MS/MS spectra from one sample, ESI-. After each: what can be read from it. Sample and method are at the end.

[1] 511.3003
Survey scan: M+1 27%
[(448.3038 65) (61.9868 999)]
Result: Ranked ion formulas (unconfirmed): C26H43N2O8-, score 0.35. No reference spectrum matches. It comes off at 292 s. Collision energy 30.

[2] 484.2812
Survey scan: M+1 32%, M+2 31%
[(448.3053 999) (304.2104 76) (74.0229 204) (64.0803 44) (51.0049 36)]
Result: [M+Cl]- of C26H43NO5; probably Glycoursodeoxycholic acid, CC(CCC(=O)NCC(=O)O)C1CCC2C3C(O)CC4CC(O)CCC4(C)C3CCC12C or a near isomer. (p = 0.76). It comes off at 292 s. Collision energy 30.
Peak formulas, by exact mass: 74.0229 = C2H4NO2-; 304.2104 = C15H30NO5-; 448.3053 = C26H42NO5- loss of HCl
Chance of each structure for C26H43NO5 [M+Cl]-: Glycoursodeoxycholic acid, CC(CCC(=O)NCC(=O)O)C1CCC2C3C(O)CC4CC(O)CCC4(C)C3CCC12C, p=0.26; Glycohyodeoxycholic acid, CC(CCC(=O)NCC(=O)O)C1CCC2C3CC(O)C4CC(O)CCC4(C)C3CCC12C, p=0.09; glycodeoxycholic acid, CC(CCC(=O)NCC(=O)O)C1CCC2C3CCC4CC(O)CCC4(C)C3CC(O)C12C, p=0.09; other, p=0.56

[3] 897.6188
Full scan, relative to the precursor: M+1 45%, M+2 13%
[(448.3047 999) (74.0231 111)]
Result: Tentative composition C52H85N2O10-. (p = 0.76). It comes off at 293 s. Collision energy 30.
Peak formulas, by exact mass: 74.0231 = C2H4NO2-

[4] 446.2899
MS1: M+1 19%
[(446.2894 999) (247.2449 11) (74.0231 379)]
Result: Tentative composition C26H40NO5-. (p = 0.62). It comes off at 293 s. Collision energy 30.
Peak formulas, by exact mass: 74.0231 = C2H4NO2-; 446.2894 = precursor
Chance of each structure for C26H41NO5 [M-H]-: 7-oxo-glycolithocholate, CC(CCC(=O)NCC(=O)O)C1CCC2C3C(=O)CC4CC(O)CCC4(C)C3CCC12C, p=0.30; other, p=0.70

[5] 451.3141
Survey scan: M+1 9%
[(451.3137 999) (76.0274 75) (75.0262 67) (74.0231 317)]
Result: Ranked ion formulas (unconfirmed): C25H43N2O5-, score 0.18. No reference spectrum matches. It comes off at 293 s. Collision energy 30.

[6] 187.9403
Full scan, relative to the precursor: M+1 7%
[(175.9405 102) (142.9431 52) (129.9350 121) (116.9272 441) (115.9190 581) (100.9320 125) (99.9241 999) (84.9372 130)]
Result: Reads as inorganic or metal-containing ion. (p = 0.80). It comes off at 294 s. Collision energy 30.

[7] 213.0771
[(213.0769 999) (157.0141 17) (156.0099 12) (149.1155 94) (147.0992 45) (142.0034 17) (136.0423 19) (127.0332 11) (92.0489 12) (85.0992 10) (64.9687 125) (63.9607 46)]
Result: Precursor loses C4H8 to 157.0141. No formula scored well. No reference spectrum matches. It comes off at 295 s. Collision energy 30.

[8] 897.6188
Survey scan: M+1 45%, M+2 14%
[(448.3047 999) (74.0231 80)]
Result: Tentative composition C52H85N2O10-. (p = 0.76). It comes off at 296 s. Collision energy 30.
Peak formulas, by exact mass: 74.0231 = C2H4NO2-

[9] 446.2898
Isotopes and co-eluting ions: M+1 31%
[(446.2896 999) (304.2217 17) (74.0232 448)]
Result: C26H40NO5-; most likely C26H41NO5 as [M-H]-. No structure assigned. Class: Steroids and steroid derivatives. (p = 0.87). It comes off at 296 s. Collision energy 30.
Peak formulas, by exact mass: 74.0232 = C2H4NO2-; 446.2896 = precursor
Chance of each structure for C26H41NO5 [M-H]-: 7-oxo-glycolithocholate, CC(CCC(=O)NCC(=O)O)C1CCC2C3C(=O)CC4CC(O)CCC4(C)C3CCC12C, p=0.18; CC(CCC(=O)NCC(=O)O)C1CCC2C3CCC4CC(O)CCC4(C)C3CC(=O)C12C (in silico), p=0.10; other, p=0.72

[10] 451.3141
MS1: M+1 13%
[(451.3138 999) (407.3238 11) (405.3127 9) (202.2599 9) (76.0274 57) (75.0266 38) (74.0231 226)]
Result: Ranked ion formulas (unconfirmed): C25H43N2O5-, score 0.15. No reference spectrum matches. It comes off at 296 s. Collision energy 30.

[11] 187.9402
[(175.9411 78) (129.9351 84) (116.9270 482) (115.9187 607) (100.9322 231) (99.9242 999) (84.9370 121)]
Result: Reads as inorganic or metal-containing ion. (p = 0.80). It comes off at 297 s. Collision energy 30.

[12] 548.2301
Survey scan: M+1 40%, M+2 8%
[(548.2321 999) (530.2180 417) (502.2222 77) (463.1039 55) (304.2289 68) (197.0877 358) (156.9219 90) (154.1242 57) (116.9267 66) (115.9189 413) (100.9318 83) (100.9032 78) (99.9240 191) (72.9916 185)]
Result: Precursor loses H2O to 530.2180, CH2O2 to 502.2222. No formula scored well. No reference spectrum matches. It comes off at 297 s. Collision energy 30.

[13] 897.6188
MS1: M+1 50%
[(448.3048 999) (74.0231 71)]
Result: Tentative composition C52H85N2O10-. (p = 0.76). It comes off at 299 s. Collision energy 30.
Peak formulas, by exact mass: 74.0231 = C2H4NO2-

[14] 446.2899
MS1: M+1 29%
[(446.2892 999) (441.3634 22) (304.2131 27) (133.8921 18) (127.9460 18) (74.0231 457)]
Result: C26H40NO5-; most likely C26H41NO5 as [M-H]-. No structure assigned. (p = 0.89). It comes off at 299 s. Collision energy 30.
Peak formulas, by exact mass: 74.0231 = C2H4NO2-; 446.2892 = precursor
Chance of each structure for C26H41NO5 [M-H]-: 7-oxo-glycolithocholate, CC(CCC(=O)NCC(=O)O)C1CCC2C3C(=O)CC4CC(O)CCC4(C)C3CCC12C, p=0.30; CC(CCC(=O)NCC(=O)O)C1CCC2C3CCC4CC(O)CCC4(C)C3CC(=O)C12C (in silico), p=0.04; other, p=0.66

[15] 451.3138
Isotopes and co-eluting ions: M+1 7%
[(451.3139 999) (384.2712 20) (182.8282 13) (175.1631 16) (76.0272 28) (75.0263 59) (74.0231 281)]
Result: Ranked ion formulas (unconfirmed): C25H43N2O5-, score 0.12. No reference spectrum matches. It comes off at 300 s. Collision energy 30.

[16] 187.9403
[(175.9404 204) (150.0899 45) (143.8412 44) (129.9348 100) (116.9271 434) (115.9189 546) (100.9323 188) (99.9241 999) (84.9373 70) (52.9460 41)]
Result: Reads as inorganic or metal-containing ion. (p = 0.80). It comes off at 300 s. Collision energy 30.

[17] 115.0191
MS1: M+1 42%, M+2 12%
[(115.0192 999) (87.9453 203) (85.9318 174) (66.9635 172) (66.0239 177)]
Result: Reads as inorganic or metal-containing ion. (p = 0.65). It comes off at 301 s. Collision energy 30.

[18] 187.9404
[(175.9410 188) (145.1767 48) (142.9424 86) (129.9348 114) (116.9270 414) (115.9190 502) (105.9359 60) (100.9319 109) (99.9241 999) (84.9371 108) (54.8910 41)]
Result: Reads as inorganic or metal-containing ion. (p = 0.80). It comes off at 303 s. Collision energy 30.

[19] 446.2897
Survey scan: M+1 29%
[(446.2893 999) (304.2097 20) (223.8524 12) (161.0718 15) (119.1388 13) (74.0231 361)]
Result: C26H40NO5-; most likely C26H41NO5 as [M-H]-. No structure assigned. (p = 0.88). It comes off at 304 s. Collision energy 30.
Peak formulas, by exact mass: 74.0231 = C2H4NO2-; 304.2097 = C15H30NO5-; 446.2893 = precursor
Chance of each structure for C26H41NO5 [M-H]-: 7-oxo-glycolithocholate, CC(CCC(=O)NCC(=O)O)C1CCC2C3C(=O)CC4CC(O)CCC4(C)C3CCC12C, p=0.17; CC(CCC(=O)NCC(=O)O)C1CCC2C3CCC4CC(O)CCC4(C)C3CC(=O)C12C (in silico), p=0.10; other, p=0.73

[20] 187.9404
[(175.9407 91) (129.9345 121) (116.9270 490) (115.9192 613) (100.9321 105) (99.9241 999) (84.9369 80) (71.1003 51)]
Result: Reads as inorganic or metal-containing ion. (p = 0.80). It comes off at 306 s. Collision energy 30.

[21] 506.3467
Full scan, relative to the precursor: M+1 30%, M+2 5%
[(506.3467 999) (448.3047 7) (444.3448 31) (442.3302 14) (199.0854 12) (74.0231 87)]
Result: C29H48NO6-; most likely C29H49NO6 as [M-H]-. No structure assigned. (p = 0.75). It comes off at 306 s. Collision energy 30.
Peak formulas, by exact mass: 74.0231 = C2H4NO2-; 442.3302 = C28H44NO3- loss of CH2O2 + H2O; 444.3448 = C28H46NO3- loss of CH2O3; 448.3047 = C26H42NO5- loss of C3H6O; 506.3467 = precursor

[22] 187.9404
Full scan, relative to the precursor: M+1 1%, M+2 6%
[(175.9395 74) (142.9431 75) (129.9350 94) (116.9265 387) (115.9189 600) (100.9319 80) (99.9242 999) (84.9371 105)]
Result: Reads as inorganic or metal-containing ion. (p = 0.80). It comes off at 310 s. Collision energy 30.

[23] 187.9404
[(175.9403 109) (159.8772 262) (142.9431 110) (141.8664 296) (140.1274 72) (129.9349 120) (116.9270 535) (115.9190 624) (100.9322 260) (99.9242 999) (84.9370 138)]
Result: Reads as inorganic or metal-containing ion. (p = 0.80). It comes off at 313 s. Collision energy 30.

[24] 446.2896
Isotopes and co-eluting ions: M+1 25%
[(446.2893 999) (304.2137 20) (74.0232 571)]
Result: C26H40NO5-; most likely C26H41NO5 as [M-H]-. No structure assigned. (p = 0.74). It comes off at 314 s. Collision energy 30.
Peak formulas, by exact mass: 74.0232 = C2H4NO2-; 446.2893 = precursor
Chance of each structure for C26H41NO5 [M-H]-: 7-oxo-glycolithocholate, CC(CCC(=O)NCC(=O)O)C1CCC2C3C(=O)CC4CC(O)CCC4(C)C3CCC12C, p=0.27; CC(CCC(=O)NCC(=O)O)C1CCC2C3CCC4CC(O)CCC4(C)C3CC(=O)C12C (in silico), p=0.04; other, p=0.69

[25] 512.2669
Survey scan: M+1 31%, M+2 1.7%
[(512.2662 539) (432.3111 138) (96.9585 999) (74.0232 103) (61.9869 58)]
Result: [M-H]- of C26H43NO7S, probably Sulfoglycolithocholic acid, CC(CCC(=O)NCC(=O)O)C1CCC2C3CCC4CC(OS(=O)(=O)O)CCC4(C)C3CCC12C. (p = 0.88). It comes off at 314 s. Collision energy 30.
Peak formulas, by exact mass: 74.0232 = C2H4NO2- glycinate; 96.9585 = HO4S- hydrogen sulfate; 512.2662 = precursor
Chance of each structure for C26H43NO7S [M-H]-: Sulfoglycolithocholic acid, CC(CCC(=O)NCC(=O)O)C1CCC2C3CCC4CC(OS(=O)(=O)O)CCC4(C)C3CCC12C, p=0.88; other, p=0.12

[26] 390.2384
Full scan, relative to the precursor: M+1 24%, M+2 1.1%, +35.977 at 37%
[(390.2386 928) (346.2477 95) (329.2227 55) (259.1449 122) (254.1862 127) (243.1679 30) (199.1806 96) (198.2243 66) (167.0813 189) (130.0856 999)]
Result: [M-H]- of C21H33N3O4; a weak lead is Phe-Ile-Leu, CCC(C)C(NC(=O)C(N)Cc1ccccc1)C(=O)NC(CC(C)C)C(=O)O or something close to it. (p = 0.51). It comes off at 316 s. Collision energy 30.
Peak formulas, by exact mass: 130.0856 = C6H12NO2-; 167.0813 = C8H11N2O2-; 199.1806 = C11H23N2O-; 259.1449 = C20H19-; 346.2477 = C20H32N3O2- loss of CO2; 390.2386 = precursor
Chance of each structure for C21H33N3O4 [M-H]-: Phe-Ile-Leu, CCC(C)C(NC(=O)C(N)Cc1ccccc1)C(=O)NC(CC(C)C)C(=O)O, p=0.06; Phe-Leu-Ile, CCC(C)C(NC(=O)C(CC(C)C)NC(=O)C(N)Cc1ccccc1)C(=O)O, p=0.04; Phe-Leu-Leu, CC(C)CC(NC(=O)C(CC(C)C)NC(=O)C(N)Cc1ccccc1)C(=O)O, p=0.03; other, p=0.87

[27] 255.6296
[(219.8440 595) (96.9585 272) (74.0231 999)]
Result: Reads as multiply charged ion. This ion alone may not settle the call. (p = 0.90). It comes off at 317 s. Collision energy 30.

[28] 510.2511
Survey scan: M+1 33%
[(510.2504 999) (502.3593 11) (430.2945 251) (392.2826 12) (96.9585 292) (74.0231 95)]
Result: [M-H]- of C26H41NO7S, probably CC(CCC(=O)NCC(=O)O)C1CCC2C3CC=C4CC(OS(=O)(=O)O)CCC4(C)C3CCC12C. (p = 0.75). It comes off at 318 s. Collision energy 30.
Peak formulas, by exact mass: 74.0231 = C2H4NO2- glycinate; 96.9585 = HO4S- hydrogen sulfate; 430.2945 = C26H40NO4- loss of SO3; 510.2504 = precursor
Chance of each structure for C26H41NO7S [M-H]-: CC(CCC(=O)NCC(=O)O)C1CCC2C3CC=C4CC(OS(=O)(=O)O)CCC4(C)C3CCC12C, p=0.75; other, p=0.25

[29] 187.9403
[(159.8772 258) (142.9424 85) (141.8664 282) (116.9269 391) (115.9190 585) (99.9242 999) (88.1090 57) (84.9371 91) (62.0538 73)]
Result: Reads as inorganic or metal-containing ion. (p = 0.80). It comes off at 319 s. Collision energy 30.

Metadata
Sample origin: Homo sapiens
Instrument: Thermo Q Exactive Plus Orbitrap
Preparation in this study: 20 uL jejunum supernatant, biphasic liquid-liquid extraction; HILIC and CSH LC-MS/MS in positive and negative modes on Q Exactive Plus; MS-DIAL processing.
This injection: time: time point 3; method: HILIC, negative mode; material: jejunum lumen supernatant; factor: Time point 3
Dataset: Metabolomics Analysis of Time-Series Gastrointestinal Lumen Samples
